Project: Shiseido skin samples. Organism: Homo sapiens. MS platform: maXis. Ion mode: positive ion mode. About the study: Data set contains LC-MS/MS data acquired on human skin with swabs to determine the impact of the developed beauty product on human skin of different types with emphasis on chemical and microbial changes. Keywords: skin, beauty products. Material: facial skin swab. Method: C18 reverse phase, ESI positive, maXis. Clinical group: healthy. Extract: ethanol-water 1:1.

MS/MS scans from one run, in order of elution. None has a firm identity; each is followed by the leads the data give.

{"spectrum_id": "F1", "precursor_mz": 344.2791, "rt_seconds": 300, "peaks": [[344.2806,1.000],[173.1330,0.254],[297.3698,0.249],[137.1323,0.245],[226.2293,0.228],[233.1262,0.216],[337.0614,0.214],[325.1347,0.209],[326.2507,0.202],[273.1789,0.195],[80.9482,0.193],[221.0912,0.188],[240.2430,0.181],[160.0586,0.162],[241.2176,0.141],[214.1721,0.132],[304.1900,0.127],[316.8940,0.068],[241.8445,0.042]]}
Ion formula C19H38NO4+; adduct and structure open. This scan alone may not settle the call.

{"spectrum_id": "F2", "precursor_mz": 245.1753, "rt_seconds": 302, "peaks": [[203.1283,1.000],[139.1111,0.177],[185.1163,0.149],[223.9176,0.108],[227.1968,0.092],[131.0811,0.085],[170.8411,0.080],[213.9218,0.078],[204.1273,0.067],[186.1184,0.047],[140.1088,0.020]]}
Precursor loses C3H6 to 203.1283. Formula candidates: C13H25O4+, score 0.45.

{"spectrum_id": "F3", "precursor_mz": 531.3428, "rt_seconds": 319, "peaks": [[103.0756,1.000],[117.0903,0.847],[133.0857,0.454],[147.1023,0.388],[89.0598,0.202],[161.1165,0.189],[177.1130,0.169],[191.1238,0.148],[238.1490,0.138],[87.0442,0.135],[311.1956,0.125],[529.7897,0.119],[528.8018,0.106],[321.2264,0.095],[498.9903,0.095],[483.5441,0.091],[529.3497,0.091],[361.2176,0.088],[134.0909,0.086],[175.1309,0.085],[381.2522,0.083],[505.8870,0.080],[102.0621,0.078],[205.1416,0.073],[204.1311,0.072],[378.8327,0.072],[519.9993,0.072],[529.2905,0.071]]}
Fragments with one fitting formula: 89.0598 C4H9O2+, 87.0442 C4H7O2+. Commonly read as 89.0598 (polyethylene glycol unit), though other structures fit.

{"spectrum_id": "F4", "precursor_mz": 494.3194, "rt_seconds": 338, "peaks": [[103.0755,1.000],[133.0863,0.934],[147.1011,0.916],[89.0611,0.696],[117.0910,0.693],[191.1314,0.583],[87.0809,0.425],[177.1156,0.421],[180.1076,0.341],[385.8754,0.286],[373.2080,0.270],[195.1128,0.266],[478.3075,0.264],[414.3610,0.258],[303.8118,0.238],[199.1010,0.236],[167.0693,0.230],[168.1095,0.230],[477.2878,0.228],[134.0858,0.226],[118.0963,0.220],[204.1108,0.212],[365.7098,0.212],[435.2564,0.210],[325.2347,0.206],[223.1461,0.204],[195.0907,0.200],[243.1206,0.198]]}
Fragments with one fitting formula: 89.0611 C4H9O2+. Commonly read as 89.0611 (polyethylene glycol unit), though other structures fit. Formula candidates: C24H49NO7P+, score 0.09.

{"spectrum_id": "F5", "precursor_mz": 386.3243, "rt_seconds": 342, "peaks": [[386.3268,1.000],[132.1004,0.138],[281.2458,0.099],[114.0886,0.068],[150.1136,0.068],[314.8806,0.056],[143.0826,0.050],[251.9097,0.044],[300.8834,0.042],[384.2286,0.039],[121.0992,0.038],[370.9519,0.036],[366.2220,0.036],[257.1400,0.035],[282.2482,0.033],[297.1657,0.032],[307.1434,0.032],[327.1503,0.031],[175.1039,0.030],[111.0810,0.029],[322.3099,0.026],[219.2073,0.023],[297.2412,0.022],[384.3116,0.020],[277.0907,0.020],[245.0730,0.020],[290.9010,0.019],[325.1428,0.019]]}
Precursor loses CH2O2 + H2O to 322.3099. Ion formula probably C22H44NO4+. This scan alone may not settle the call.

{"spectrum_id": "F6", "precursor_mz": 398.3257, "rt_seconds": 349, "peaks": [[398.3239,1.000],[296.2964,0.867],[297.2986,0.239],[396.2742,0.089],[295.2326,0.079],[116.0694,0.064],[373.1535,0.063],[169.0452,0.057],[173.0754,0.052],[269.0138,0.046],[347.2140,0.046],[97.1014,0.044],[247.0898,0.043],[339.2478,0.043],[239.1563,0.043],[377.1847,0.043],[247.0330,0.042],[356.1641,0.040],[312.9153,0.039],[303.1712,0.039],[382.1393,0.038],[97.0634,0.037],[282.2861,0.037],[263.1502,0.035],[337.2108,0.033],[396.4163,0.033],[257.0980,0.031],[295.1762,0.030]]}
Fragments with one fitting formula: 116.0694 C5H10NO2+, 97.1014 C7H13+. Formula candidates: C23H44NO4+, score 0.15.

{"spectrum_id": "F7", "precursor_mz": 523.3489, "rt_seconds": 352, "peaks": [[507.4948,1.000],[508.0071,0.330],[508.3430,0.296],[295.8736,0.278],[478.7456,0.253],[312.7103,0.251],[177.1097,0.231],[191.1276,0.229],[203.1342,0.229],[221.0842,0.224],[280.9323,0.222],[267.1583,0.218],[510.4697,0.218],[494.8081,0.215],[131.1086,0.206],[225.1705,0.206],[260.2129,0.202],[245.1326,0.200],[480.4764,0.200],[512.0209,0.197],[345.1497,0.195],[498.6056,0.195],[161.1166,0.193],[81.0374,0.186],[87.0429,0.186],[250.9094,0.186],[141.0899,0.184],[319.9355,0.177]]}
Fragments with one fitting formula: 131.1086 C7H15O2+, 87.0429 C4H7O2+.

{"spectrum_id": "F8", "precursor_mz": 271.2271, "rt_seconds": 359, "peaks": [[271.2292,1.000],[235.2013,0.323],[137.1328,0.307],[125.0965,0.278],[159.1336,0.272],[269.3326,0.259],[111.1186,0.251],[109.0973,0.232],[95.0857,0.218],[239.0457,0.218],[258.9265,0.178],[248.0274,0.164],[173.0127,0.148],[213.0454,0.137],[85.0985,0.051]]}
Ion formula probably C16H31O3+. Another ion of the same compound would help confirm this.

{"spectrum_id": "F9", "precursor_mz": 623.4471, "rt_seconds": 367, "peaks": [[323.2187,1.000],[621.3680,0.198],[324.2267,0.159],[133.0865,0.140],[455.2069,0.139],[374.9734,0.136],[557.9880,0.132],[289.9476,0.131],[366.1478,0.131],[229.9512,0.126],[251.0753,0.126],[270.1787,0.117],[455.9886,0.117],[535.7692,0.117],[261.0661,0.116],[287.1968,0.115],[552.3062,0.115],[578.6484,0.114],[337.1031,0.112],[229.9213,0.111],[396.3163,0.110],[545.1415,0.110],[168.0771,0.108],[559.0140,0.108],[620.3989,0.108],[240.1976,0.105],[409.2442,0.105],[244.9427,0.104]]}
Ion formula C34H64NaO8+; adduct and structure open. Another ion of the same compound would help confirm this.

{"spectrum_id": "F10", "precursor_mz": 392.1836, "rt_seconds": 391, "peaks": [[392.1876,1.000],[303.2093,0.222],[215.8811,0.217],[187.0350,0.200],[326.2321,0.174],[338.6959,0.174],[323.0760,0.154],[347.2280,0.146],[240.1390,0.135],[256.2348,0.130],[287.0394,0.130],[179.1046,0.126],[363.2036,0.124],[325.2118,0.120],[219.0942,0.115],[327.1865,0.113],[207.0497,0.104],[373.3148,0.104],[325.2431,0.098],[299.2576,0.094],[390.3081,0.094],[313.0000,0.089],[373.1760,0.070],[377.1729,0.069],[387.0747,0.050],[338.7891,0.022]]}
Ion formula C22H27NNaO4+; adduct and structure open. Another ion of the same compound would help confirm this.

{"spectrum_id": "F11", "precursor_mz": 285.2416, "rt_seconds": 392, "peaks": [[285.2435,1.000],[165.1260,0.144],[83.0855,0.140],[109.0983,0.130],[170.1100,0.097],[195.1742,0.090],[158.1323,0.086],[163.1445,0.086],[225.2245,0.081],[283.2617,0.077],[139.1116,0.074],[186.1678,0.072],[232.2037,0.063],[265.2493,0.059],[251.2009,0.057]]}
Ion formula probably C17H33O3+. This scan alone may not settle the call.

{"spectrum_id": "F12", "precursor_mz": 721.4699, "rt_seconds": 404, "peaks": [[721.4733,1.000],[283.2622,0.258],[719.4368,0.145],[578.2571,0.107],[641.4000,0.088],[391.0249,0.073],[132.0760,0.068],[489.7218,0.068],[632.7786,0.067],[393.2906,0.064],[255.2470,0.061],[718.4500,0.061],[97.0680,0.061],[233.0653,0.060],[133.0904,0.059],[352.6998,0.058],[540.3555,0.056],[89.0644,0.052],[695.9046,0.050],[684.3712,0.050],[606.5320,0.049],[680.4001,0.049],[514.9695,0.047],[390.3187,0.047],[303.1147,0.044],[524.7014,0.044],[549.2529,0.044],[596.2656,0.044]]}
Ion formula probably C35H70NaO13+. Another ion of the same compound would help confirm this.

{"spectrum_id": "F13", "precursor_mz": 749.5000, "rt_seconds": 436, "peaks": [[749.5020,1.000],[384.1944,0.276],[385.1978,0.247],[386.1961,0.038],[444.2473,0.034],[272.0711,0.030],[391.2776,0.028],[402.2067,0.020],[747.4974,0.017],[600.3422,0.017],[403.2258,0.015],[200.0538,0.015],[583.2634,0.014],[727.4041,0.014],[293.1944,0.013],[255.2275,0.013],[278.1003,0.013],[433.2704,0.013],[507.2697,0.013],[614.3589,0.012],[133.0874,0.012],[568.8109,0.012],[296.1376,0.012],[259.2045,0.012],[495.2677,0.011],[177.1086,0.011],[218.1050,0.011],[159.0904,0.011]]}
Ion formula probably C37H74NaO13+. Another ion of the same compound would help confirm this.

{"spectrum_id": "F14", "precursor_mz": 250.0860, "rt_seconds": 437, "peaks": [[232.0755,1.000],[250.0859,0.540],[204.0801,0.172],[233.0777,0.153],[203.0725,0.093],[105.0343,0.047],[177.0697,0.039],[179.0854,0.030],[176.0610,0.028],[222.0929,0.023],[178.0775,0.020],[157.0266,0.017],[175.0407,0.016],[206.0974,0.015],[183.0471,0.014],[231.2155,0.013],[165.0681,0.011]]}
Precursor loses H2O to 232.0755, CH2O2 to 204.0801. [M+H]+ of C16H11NO2; best candidate, uncertain: 2-Cyano-3,3-diphenylacrylic acid, N#CC(C(=O)O)=C(c1ccccc1)c1ccccc1. (p = 0.66).
Ranked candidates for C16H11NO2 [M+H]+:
2-Cyano-3,3-diphenylacrylic acid, N#CC(C(=O)O)=C(c1ccccc1)c1ccccc1, p=0.66
not listed, p=0.34

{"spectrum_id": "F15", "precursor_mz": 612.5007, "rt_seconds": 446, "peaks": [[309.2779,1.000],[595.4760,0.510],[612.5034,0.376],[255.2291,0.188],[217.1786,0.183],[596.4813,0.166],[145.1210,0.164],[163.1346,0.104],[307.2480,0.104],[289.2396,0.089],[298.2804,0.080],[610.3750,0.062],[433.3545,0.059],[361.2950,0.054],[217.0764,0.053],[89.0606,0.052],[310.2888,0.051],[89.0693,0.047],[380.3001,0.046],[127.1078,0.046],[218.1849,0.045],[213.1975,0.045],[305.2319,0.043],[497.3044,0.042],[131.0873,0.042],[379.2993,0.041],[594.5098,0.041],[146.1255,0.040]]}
Precursor loses NH3 to 595.4760. Fragments with one fitting formula: 89.0606 C4H9O2+.
